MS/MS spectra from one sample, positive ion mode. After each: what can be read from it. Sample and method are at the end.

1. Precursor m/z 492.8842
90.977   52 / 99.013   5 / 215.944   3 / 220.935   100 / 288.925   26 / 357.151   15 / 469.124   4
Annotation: Reads as inorganic or metal-containing ion. Retention time: 694 s.

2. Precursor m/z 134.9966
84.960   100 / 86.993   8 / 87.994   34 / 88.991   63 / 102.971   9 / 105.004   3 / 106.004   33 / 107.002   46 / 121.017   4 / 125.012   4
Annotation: Likely calcium adduct ion: CaC2H7O4+. Retention time: 695 s.

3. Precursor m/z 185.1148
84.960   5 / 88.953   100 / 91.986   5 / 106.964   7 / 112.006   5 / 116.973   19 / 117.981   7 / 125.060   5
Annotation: Reads as inorganic or metal-containing ion. Retention time: 693 s.

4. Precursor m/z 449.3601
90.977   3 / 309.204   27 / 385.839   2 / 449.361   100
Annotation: Best ion formula, uncertain: C26H50NaO4+. Retention time: 693 s.
Chance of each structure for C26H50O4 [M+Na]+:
bis(8-methylnonyl) hexanedioate, CC(C)CCCCCCCOC(=O)CCCCC(=O)OCCCCCCCC(C)C: 28%
10-O-decan-2-yl 1-O-hexyl decanedioate, CCCCCCCCC(C)OC(=O)CCCCCCCCC(=O)OCCCCCC: 4%
Dioctyl sebacate, CCCCCCCCOC(=O)CCCCCCCCC(=O)OCCCCCCCC: 3%
didecyl hexanedioate, CCCCCCCCCCOC(=O)CCCCC(=O)OCCCCCCCCCC: 3%
3-O-decan-2-yl 1-O-tridecyl propanedioate, CCCCCCCCCCCCCOC(=O)CC(=O)OC(C)CCCCCCCC: 3%
something else: 59%

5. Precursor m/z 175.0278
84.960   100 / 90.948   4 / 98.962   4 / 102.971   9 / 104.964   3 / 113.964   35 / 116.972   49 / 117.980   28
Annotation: Reads as inorganic or metal-containing ion. Retention time: 695 s.

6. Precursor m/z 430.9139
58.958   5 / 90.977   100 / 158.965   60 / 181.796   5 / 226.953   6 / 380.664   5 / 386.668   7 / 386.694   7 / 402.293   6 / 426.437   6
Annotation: Likely salt cluster ion: C6H6O12Na7+. Retention time: 696 s.

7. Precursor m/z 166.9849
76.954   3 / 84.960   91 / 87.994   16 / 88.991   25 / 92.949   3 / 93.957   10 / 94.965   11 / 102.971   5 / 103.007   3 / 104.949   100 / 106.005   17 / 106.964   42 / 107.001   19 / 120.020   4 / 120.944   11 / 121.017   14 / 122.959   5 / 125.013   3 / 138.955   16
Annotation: Reads as inorganic or metal-containing ion. Retention time: 694 s.

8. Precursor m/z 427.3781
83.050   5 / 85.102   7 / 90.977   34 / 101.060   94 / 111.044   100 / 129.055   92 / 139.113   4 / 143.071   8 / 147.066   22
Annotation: C26H51O4+; most likely C26H50O4 as [M+H]+. No structure assigned. Class: Fatty Acyls. Retention time: 694 s.
Chance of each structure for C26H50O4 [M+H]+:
bis(8-methylnonyl) hexanedioate, CC(C)CCCCCCCOC(=O)CCCCC(=O)OCCCCCCCC(C)C: 21%
didecyl hexanedioate, CCCCCCCCCCOC(=O)CCCCC(=O)OCCCCCCCCCC: 8%
bis(5-methyl-2-propan-2-ylhexyl) hexanedioate, CC(C)CCC(COC(=O)CCCCC(=O)OCC(CCC(C)C)C(C)C)C(C)C: 3%
something else: 68%

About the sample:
Mass spectrometer: Thermo Fusion
Run type: standard
Material: metabolite standards
Data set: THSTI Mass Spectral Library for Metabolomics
